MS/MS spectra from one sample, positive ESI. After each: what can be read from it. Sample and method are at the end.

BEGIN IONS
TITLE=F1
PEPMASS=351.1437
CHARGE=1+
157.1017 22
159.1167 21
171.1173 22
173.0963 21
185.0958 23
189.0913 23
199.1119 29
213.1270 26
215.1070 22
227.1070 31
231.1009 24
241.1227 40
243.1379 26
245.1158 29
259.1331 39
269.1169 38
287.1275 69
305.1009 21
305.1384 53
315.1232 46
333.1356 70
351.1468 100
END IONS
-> Neutral losses: 2 H2O to 315.1232, CH2O2 to 305.1384, CH2O2 + H2O to 287.1275, C6H10O5 to 189.0913. By mass alone: 171.1173 C13H15+, 159.1167 C12H15+, 157.1017 C12H13+. Retention time: 4.2 min.

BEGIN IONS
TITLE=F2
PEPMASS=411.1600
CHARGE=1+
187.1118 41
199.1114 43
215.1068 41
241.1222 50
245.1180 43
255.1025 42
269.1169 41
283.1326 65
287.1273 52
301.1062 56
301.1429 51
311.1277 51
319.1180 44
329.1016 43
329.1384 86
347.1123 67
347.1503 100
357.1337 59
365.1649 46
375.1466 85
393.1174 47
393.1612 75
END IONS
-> Reads as calcium adduct ion (CaC15H33NO7S+). (p = 0.65). Retention time: 4.2 min.

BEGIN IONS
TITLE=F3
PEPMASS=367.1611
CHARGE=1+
162.1026 8 C9H12N3+
188.0818 25 C10H10N3O+ loss of C6H13NO5
278.1495 8 C14H20N3O3+ loss of C2H3NO3
303.1229 3
304.1287 2
322.1395 100 C15H20N3O5+ loss of CH3NO
349.1310 2
367.1616 60 precursor
END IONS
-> Ion formula probably C16H23N4O6+. (p = 0.76). Retention time: 4.2 min.

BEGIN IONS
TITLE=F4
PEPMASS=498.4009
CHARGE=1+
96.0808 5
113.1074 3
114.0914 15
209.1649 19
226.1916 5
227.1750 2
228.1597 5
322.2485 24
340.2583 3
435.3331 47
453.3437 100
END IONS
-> Neutral losses: C2H7N to 453.3437. By mass alone: 114.0914 C6H12NO+, 96.0808 C6H10N+. Retention time: 4.3 min.

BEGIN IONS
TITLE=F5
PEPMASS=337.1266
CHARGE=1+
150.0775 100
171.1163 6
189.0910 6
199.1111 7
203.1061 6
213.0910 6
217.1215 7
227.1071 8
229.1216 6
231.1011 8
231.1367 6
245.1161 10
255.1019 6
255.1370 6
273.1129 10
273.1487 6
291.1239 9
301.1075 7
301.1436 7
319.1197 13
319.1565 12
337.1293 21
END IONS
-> Ion formula probably C17H21O7+. This scan alone may not settle the call. Retention time: 4.3 min.

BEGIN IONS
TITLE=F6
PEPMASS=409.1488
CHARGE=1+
83.0491 23 C5H7O+
211.1129 24 C15H15O+ loss of C5H10O8
225.1281 22 C16H17O+ loss of C4H8O8
229.1214 23
239.1080 23
253.1226 27 C17H17O2+ loss of C3H8O7
255.1388 28 C17H19O2+ loss of C3H6O7
257.1176 36 C16H17O3+ loss of C4H8O6
271.1337 30 C17H19O3+ loss of C3H6O6
281.1172 34 C18H17O3+ loss of C2H8O6
285.1120 35 C17H17O4+ loss of C3H8O5
299.1276 46 C18H19O4+ loss of C2H6O5
301.1440 25 C18H21O4+ loss of C2H4O5
317.1382 28 C18H21O5+ loss of C2H4O4
327.1224 56 C19H19O5+ loss of CH6O4
327.1596 23
345.1339 75 C19H21O6+ loss of CH2O2 + H2O
355.1143 26
363.1458 35
373.1255 45
391.1378 66 C20H23O8+ loss of H2O
409.1486 100 precursor
END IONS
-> Tentatively Eurycomanone, C=C1C(O)C2(O)OCC34C(CC5C(C)=CC(=O)C(O)C5(C)C23)OC(=O)C(O)C14O or a related isomer (C20H24O9, [M+H]+). (p = 0.56). Retention time: 4.3 min.
Possible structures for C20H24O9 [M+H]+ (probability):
  Eurycomanone, C=C1C(O)C2(O)OCC34C(CC5C(C)=CC(=O)C(O)C5(C)C23)OC(=O)C(O)C14O, p=19%
  CC1C(=O)OC2C(O)C34C5CC(C(C)(C)C)C36CC(=O)OC6OC4(C(=O)O5)C12O, p=9%
  CC1=CC(=O)C(O)C2(C)C1CC1OC(=O)C(O)C3(O)C(C)C4(O)C(=O)OCC13C42, p=7%
  other, p=65%

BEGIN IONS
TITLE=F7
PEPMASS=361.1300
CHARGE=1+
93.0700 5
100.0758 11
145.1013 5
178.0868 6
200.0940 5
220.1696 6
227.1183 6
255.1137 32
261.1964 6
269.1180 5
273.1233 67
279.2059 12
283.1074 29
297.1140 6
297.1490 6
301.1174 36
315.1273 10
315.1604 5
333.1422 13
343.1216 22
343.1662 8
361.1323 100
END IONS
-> Reads as metal adduct ion. (p = 0.52). Retention time: 4.4 min.

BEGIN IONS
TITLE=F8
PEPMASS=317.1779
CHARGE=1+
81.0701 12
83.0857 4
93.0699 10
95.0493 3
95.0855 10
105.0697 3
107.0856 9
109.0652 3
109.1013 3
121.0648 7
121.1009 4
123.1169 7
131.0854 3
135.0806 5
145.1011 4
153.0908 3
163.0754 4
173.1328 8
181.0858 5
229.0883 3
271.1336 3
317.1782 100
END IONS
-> Tentative formulas, best first: C16H29O4S+ (92% of fragment height). If right, neutral C16H28O4S, [M+H]+. Under C16H29O4S+: assigned ions: 181.0858 C10H13O3+, 173.1328 C13H17+, 163.0754 C10H11O2+, 153.0908 C9H13O2+, 145.1011 C11H13+, 135.0806 C9H11O+, 131.0854 C10H11+, 123.1169 C9H15+, 121.1009 C9H13+, 121.0648 C8H9O+, 109.1013 C8H13+, 109.0652 C7H9O+, 107.0856 C8H11+, 105.0697 C8H9+, 95.0855 C7H11+, 95.0493 C6H7O+, 93.0699 C7H9+, 83.0857 C6H11+, 81.0701 C6H9+. Retention time: 4.4 min.

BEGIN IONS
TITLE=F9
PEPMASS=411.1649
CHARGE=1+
109.0650 42 C7H9O+
227.1070 55 C15H15O2+ loss of C5H12O7
241.1212 39
245.1173 41 C15H17O3+ loss of C5H10O6
259.1331 37 C16H19O3+ loss of C4H8O6
269.1164 41
273.1117 38 C16H17O4+ loss of C4H10O5
283.1322 52 C18H19O3+ loss of C2H8O6
287.1272 46 C17H19O4+ loss of C3H8O5
301.1062 35 C17H17O5+ loss of C3H10O4
301.1427 48 C18H21O4+ loss of C2H6O5
311.1275 43 C19H19O4+ loss of CH8O5
319.1177 39 C17H19O6+ loss of C3H8O3
329.1382 100 C19H21O5+ loss of CH6O4
333.1345 41 C18H21O6+ loss of C2H6O3
347.1122 55 C18H19O7+ loss of C2H8O2
347.1501 99 C19H23O6+ loss of CH2O2 + H2O
357.1328 48 C20H21O6+ loss of 3 H2O
375.1451 74 C20H23O7+ loss of 2 H2O
393.1174 45
393.1611 86
411.1673 36 precursor
END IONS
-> Tentatively Bruceine D, CC1=CC(=O)C(O)C2(C)C1CC1OC(=O)C(O)C3(O)C4(C)OCC13C2C(O)C4O or a related isomer (C20H26O9, [M+H]+). (p = 0.68). Retention time: 4.4 min.

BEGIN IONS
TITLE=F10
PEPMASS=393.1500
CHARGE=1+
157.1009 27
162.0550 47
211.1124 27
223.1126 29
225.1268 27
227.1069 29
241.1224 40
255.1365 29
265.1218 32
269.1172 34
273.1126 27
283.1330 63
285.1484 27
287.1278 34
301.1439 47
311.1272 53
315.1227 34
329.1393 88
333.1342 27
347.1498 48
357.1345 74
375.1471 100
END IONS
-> Reads as calcium adduct ion (CaC15H31NO6S+). (p = 0.52). Retention time: 4.5 min.

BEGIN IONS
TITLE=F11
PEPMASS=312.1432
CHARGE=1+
105.0699 22 C8H9+
119.0855 35 C9H11+ loss of C6H11NO6
139.0755 9 C8H11O2+ loss of C7H11NO4
161.0964 9 C11H13O+ loss of C4H9NO5
161.1326 17 C12H17+ loss of C3H5NO6
165.0182 16 C8H5O4+ loss of C7H17NO2
182.0451 15 C8H8NO4+ loss of C7H14O2
189.0915 10 C12H13O2+ loss of C3H9NO4
203.1065 10 C13H15O2+ loss of C2H7NO4
205.1224 29 C13H17O2+ loss of C2H5NO4
207.1020 10 C12H15O3+ loss of C3H7NO3
231.1009 17 C14H15O3+ loss of CH7NO3
233.1172 9 C14H17O3+ loss of CH5NO3
248.1278 51 C14H18NO3+ loss of CH2O2 + H2O
249.1118 15 C14H17O4+ loss of CH5NO2
266.1391 14 C14H20NO4+ loss of CH2O2
276.1224 47 C15H18NO4+ loss of 2 H2O
277.1067 50 C15H17O5+ loss of H2O + NH3
294.1002 9
294.1333 89 C15H20NO5+ loss of H2O
295.1173 28 C15H19O6+ loss of NH3
312.1441 100 precursor
END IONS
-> Likely formula C15H21NO6 ([M+H]+, ion C15H22NO6+). (p = 0.74). Retention time: 4.5 min.

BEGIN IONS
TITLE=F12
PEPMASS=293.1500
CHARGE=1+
124.0757 7 C7H10NO+ loss of C8H11NO3
136.0758 6 C8H10NO+ loss of C7H11NO3
159.1171 5 C12H15+ loss of C3H6N2O4
160.0758 8 C10H10NO+ loss of C5H11NO3
173.0962 6 C12H13O+ loss of C3H8N2O3
187.1121 8 C13H15O+ loss of C2H6N2O3
201.0904 6 C13H13O2+ loss of C2H8N2O2
201.1273 6 C14H17O+ loss of CH4N2O3
205.0980 14 C11H13N2O2+ loss of C4H8O2
206.0813 46 C11H12NO3+ loss of C4H9NO
215.1067 5 C14H15O2+ loss of CH6N2O2
220.0970 23 C12H14NO3+ loss of C3H7NO
223.1082 13 C11H15N2O3+ loss of C4H6O
229.1216 9
230.1175 8 C14H16NO2+ loss of CH5NO2
247.0946 5
247.1357 6
248.1281 52 C14H18NO3+ loss of CH3NO
257.1176 7
275.1360 13
276.1227 6 C15H18NO4+ loss of NH3
293.1499 100 precursor
END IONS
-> Ion formula probably C15H21N2O4+. This scan alone may not settle the call. (p = 0.89). Retention time: 4.5 min.

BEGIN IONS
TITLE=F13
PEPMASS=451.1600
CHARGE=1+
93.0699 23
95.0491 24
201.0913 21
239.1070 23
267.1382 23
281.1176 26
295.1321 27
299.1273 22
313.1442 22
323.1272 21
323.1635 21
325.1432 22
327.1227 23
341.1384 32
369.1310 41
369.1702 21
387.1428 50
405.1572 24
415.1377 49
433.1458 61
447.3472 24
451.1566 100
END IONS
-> By mass alone: 95.0491 C6H7O+, 93.0699 C7H9+. Retention time: 4.6 min.

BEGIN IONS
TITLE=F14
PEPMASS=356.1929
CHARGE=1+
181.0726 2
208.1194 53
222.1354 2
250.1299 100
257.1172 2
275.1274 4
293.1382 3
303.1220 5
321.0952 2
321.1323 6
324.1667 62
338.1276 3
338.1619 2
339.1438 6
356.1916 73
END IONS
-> Neutral losses: CH4O to 324.1667. Retention time: 4.6 min.

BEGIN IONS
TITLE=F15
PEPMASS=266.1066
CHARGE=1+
134.0461 3
165.0231 2
182.0496 100 C6H8N5S+ (*Nc1nc(SC)nc2nc[nH]c12)
194.0495 3
231.0701 8 C11H11N4S+ loss of H2O + NH3
248.0963 18 C11H14N5S+ loss of H2O
266.1068 56 precursor
END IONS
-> [M+H]+ of C11H15N5OS, probably CSc1nc(NCC=C(C)CO)c2[nH]cnc2n1. Class: Imidazopyrimidines. (p = 0.80). Retention time: 4.6 min.
Possible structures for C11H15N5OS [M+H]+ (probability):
  CSc1nc(NCC=C(C)CO)c2[nH]cnc2n1, p=80%
  other, p=20%

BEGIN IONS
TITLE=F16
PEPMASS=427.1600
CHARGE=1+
123.0802 27 C8H11O+
159.0802 26 C11H11O+
215.1068 29 C14H15O2+
229.1224 29 C15H17O2+ loss of C5H10O8
239.1075 30
245.1171 26 C15H17O3+ loss of C5H10O7
257.1174 30 C16H17O3+ loss of C4H10O7
271.1329 27 C17H19O3+ loss of C3H8O7
275.1280 33 C16H19O4+ loss of C4H8O6
285.1108 33
299.1277 45 C18H19O4+ loss of C2H8O6
303.1225 33 C17H19O5+ loss of C3H8O5
317.1385 39 C18H21O5+ loss of C2H6O5
327.1227 32 C19H19O5+ loss of CH8O5
331.1184 27 C18H19O6+ loss of C2H8O4
345.1335 71 C19H21O6+ loss of CH6O4
345.1712 26
349.1298 29 C18H21O7+ loss of C2H6O3
363.1429 65 C19H23O7+ loss of CH2O2 + H2O
373.1269 34
391.1371 100
409.1472 64
END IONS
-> Likely formula C20H26O10 ([M+H]+, ion C20H27O10+). (p = 0.92). Retention time: 4.6 min.

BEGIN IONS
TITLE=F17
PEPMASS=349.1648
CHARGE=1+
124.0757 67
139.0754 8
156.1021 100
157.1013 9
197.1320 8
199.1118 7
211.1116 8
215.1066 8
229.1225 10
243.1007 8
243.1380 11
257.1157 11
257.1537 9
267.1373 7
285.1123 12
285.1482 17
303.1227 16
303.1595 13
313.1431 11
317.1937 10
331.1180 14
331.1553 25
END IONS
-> Likely formula C19H24O6 ([M+H]+, ion C19H25O6+). Retention time: 4.8 min.

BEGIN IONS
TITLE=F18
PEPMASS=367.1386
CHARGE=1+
171.1170 41 C13H15+ loss of C5H8O8
173.0964 39 C12H13O+ loss of C6H10O7
187.1117 44 C13H15O+ loss of C5H8O7
203.1066 41 C13H15O2+ loss of C5H8O6
215.1065 57 C14H15O2+ loss of C4H8O6
229.1223 50 C15H17O2+ loss of C3H6O6
243.1014 41 C15H15O3+ loss of C3H8O5
243.1380 38 C16H19O2+ loss of C2H4O6
257.1168 64 C16H17O3+ loss of C2H6O5
257.1524 39
275.1276 52 C16H19O4+ loss of C2H4O4
285.1120 57 C17H17O4+ loss of CH6O4
285.1483 56
303.1225 100 C17H19O5+ loss of CH2O2 + H2O
303.1588 58
313.1429 37
321.1337 64 C17H21O6+ loss of CH2O2
331.1172 59 C18H19O6+ loss of 2 H2O
331.1545 65
349.1287 86 C18H21O7+ loss of H2O
349.1658 75
367.1374 95 precursor
END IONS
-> Likely formula C18H22O8 ([M+H]+, ion C18H23O8+). (p = 0.89). Retention time: 4.8 min.

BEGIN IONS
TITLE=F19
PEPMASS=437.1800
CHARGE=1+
173.0960 42 C12H13O+
241.1221 39 C16H17O2+ loss of C6H12O7
253.1220 41 C17H17O2+ loss of C5H12O7
267.1377 51 C18H19O2+ loss of C4H10O7
283.1319 46
295.1323 47 C19H19O3+ loss of C3H10O6
309.1479 60 C20H21O3+ loss of C2H8O6
313.1428 63 C19H21O4+ loss of C3H8O5
327.1231 44 C19H19O5+ loss of C3H10O4
327.1590 44 C20H23O4+ loss of C2H6O5
337.1435 46 C21H21O4+ loss of CH8O5
345.1318 40
355.1167 44 C20H19O6+ loss of C2H10O3
355.1542 100 C21H23O5+ loss of CH6O4
373.1232 68
373.1684 95
383.1505 64 C22H23O6+ loss of 3 H2O
391.1384 45 C20H23O8+ loss of C2H6O
391.1775 40
401.1617 78
419.1322 69
419.1811 86
END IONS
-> Likely formula C22H28O9 ([M+H]+, ion C22H29O9+). (p = 0.84). Retention time: 4.8 min.

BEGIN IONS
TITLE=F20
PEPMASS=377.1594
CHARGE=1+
199.1113 35 C14H15O+ loss of C6H10O6
225.1275 35 C16H17O+ loss of C4H8O6
227.1064 48 C15H15O2+ loss of C5H10O5
229.1226 35 C15H17O2+ loss of C5H8O5
241.1227 54 C16H17O2+ loss of C4H8O5
255.1007 41
255.1363 35
269.1188 46
269.1521 40
271.1325 40 C17H19O3+ loss of C3H6O4
273.1138 37
287.1275 49 C17H19O4+ loss of C3H6O3
297.1117 39 C18H17O4+ loss of C2H8O3
297.1476 65 C19H21O3+ loss of CH4O4
315.1221 94 C18H19O5+ loss of C2H6O2
315.1587 72 C19H23O4+ loss of CH2O3
333.1333 78 C18H21O6+ loss of C2H4O
333.1704 40 C19H25O5+ loss of CO2
343.1176 58 C19H19O6+ loss of CH6O
343.1549 72
361.1283 89 C19H21O7+ loss of CH4
361.1663 100
END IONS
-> Ion formula C20H25O7+; adduct and structure open. (p = 0.96). Retention time: 4.8 min.

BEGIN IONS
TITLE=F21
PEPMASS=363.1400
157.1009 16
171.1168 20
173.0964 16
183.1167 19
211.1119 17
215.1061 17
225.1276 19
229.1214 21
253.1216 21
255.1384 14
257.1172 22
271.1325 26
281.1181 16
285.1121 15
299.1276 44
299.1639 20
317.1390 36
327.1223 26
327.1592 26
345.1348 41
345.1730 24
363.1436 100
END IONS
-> By mass alone: 171.1168 C13H15+, 157.1009 C12H13+. Retention time: 4.8 min.

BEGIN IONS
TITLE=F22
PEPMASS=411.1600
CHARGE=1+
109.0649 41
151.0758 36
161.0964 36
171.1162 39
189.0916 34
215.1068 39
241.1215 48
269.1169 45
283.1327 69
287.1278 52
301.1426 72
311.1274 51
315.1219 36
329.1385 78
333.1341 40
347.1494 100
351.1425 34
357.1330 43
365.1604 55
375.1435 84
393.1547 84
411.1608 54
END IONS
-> Reads as metal adduct ion. (p = 0.66). Retention time: 4.9 min.

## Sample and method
Source given for the study: environmental samples
Acquired on: Q Exactive
This injection: material: seawater dissolved organic matter; latitude and longitude as deposited: 34.85 N, 121.56 W; extract: PPL solid-phase extraction, methanol elution; method: C18 reverse phase, positive ESI, Q Exactive
Dataset: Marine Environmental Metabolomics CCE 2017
